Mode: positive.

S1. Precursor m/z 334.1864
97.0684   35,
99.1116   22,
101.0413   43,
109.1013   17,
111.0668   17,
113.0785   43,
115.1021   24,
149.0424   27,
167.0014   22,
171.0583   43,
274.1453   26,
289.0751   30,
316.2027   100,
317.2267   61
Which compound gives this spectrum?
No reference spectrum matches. No formula scored well. Low-mass fragments fit 109.1013 C8H13+. tR 75.8 min.

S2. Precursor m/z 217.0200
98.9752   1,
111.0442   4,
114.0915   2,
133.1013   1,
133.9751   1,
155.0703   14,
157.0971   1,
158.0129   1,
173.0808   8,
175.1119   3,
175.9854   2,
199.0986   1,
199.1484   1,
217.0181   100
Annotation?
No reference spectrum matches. No formula scored well. tR 90.0 min.

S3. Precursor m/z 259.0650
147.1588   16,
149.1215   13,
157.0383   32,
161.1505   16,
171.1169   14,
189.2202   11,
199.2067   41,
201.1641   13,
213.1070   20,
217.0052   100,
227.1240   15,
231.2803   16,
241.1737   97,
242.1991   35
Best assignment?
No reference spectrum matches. No formula scored well. tR 88.2 min.

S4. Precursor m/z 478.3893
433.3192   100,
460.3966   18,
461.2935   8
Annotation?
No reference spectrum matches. Ranked ion formulas (unconfirmed): C29H52NO4+, score 0.42. tR 77.1 min.

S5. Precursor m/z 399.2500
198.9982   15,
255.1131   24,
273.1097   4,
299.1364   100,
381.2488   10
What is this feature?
The ion is C18H40O7P+. This scan alone may not settle the call. Much of the strong signal is not assigned to this ion. tR 87.0 min.

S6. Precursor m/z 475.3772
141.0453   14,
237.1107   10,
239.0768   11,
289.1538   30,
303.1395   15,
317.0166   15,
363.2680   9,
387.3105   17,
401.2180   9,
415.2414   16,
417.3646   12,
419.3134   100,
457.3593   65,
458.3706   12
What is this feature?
Tentative composition C30H51O4+. This ion alone may not settle the call. Much of the strong signal is not assigned to this ion. tR 86.0 min.

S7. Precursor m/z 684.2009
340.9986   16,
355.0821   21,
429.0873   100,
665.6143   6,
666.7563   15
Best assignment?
Likely siloxane background ion. This scan alone may not settle the call. tR 77.0 min.

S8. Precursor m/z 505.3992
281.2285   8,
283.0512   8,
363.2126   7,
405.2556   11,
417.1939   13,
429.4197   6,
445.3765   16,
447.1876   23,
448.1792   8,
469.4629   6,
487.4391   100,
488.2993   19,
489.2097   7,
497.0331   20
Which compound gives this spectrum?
Tentative composition C30H53N2O4+. This scan alone may not settle the call. Much of the strong signal is not assigned to this ion. tR 83.2 min.

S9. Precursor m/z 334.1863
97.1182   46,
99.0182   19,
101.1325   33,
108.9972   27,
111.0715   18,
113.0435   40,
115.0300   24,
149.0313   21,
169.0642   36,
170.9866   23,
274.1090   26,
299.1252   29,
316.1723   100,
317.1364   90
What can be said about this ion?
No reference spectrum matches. No formula scored well. Low-mass fragments fit 101.1325 C7H17+, 99.0182 C3H3N2O2+. tR 83.9 min.

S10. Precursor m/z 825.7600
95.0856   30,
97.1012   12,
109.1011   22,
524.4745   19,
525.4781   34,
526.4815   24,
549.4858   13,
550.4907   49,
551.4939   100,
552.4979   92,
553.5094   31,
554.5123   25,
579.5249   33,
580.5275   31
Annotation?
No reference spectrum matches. No formula scored well. Low-mass fragments fit 109.1011 C8H13+, 97.1012 C7H13+, 95.0856 C7H11+. tR 70.0 min.

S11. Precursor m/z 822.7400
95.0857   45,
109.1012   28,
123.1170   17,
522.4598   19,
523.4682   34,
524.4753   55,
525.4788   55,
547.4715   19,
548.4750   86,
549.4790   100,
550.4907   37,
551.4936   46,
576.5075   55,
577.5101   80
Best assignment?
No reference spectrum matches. No formula scored well. Low-mass fragments fit 123.1170 C9H15+, 109.1012 C8H13+, 95.0857 C7H11+. tR 69.4 min.

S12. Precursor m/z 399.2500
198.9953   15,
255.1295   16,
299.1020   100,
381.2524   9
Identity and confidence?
The ion is C18H40O7P+. This scan alone may not settle the call. Much of the strong signal is not assigned to this ion. tR 80.4 min.

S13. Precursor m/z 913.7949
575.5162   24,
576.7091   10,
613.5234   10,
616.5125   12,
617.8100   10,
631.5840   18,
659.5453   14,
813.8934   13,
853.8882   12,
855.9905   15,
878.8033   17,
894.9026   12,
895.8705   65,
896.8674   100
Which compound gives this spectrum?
Tentative composition C57H105N2O6+. This ion alone may not settle the call. tR 69.4 min.

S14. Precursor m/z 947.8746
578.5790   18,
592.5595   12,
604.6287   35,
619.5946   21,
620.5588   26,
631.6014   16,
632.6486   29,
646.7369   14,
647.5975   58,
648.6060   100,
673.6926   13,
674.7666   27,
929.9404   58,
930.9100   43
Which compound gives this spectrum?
Tentative composition C59H115N2O6+. This ion alone may not settle the call. tR 72.4 min.

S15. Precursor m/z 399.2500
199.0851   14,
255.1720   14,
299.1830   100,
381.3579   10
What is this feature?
The ion is C18H40O7P+. This scan alone may not settle the call. tR 75.6 min.

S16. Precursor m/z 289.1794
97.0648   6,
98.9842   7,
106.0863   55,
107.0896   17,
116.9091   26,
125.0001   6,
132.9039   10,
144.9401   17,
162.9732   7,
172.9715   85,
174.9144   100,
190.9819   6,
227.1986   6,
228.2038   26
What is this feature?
Tentative composition C18H25O3+. The call may need more than this one scan. Much of the strong signal is not assigned to this ion. tR 85.7 min.

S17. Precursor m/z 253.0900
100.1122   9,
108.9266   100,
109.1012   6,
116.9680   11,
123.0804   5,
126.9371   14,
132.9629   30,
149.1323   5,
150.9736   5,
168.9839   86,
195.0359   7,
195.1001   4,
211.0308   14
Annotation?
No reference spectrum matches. No formula scored well. Low-mass fragments fit 149.1323 C11H17+, 109.1012 C8H13+. tR 83.5 min.

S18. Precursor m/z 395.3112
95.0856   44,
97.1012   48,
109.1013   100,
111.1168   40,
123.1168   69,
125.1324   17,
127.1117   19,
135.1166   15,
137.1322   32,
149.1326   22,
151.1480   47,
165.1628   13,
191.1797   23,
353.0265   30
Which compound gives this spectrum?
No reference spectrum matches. No formula scored well. Low-mass fragments fit 151.1480 C11H19+, 149.1326 C11H17+, 137.1322 C10H17+, 123.1168 C9H15+, 111.1168 C8H15+, 109.1013 C8H13+, 97.1012 C7H13+, 95.0856 C7H11+. tR 83.6 min.

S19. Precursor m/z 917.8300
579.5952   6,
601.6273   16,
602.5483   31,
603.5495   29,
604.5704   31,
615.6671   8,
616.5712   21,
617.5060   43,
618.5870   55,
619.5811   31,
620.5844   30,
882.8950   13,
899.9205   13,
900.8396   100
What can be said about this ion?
Tentative composition C57H109N2O6+. This ion alone may not settle the call. tR 70.8 min.

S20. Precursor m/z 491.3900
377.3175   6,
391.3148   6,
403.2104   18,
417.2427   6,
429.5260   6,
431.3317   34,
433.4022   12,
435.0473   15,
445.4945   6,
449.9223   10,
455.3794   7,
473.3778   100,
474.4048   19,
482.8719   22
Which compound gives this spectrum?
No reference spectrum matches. Ranked ion formulas (unconfirmed): C34H51O2+, score 0.52. Under C34H51O2+: fragments: 473.3778 C34H49O+, 431.3317 C31H43O+. tR 86.2 min.

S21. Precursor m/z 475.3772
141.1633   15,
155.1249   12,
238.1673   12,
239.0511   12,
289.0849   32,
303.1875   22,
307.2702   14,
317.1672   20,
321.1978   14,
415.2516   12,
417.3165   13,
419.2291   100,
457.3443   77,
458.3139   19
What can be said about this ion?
Tentative composition C30H51O4+. This scan alone may not settle the call. Much of the strong signal is not assigned to this ion. tR 75.3 min.

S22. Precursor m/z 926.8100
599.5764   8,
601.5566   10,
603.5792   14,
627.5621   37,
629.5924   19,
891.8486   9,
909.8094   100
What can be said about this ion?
Tentative composition C59H106NO6+. The selected precursor is its M+2 isotope peak. tR 70.5 min.

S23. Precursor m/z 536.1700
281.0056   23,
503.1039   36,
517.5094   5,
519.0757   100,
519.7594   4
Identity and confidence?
Likely siloxane background ion. This scan alone may not settle the call. tR 89.3 min.

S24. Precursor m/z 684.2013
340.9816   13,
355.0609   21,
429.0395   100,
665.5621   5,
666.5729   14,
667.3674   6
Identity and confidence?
Likely siloxane background ion. This scan alone may not settle the call. tR 79.5 min.

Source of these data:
Sample origin: Mus musculus
Mass spectrometer: LTQ Orbitrap Velos
Study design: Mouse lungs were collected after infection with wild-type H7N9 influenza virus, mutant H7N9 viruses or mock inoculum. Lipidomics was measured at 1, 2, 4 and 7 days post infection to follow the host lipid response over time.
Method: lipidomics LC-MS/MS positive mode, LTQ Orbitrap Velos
Time: 7 days
Material: lung
Data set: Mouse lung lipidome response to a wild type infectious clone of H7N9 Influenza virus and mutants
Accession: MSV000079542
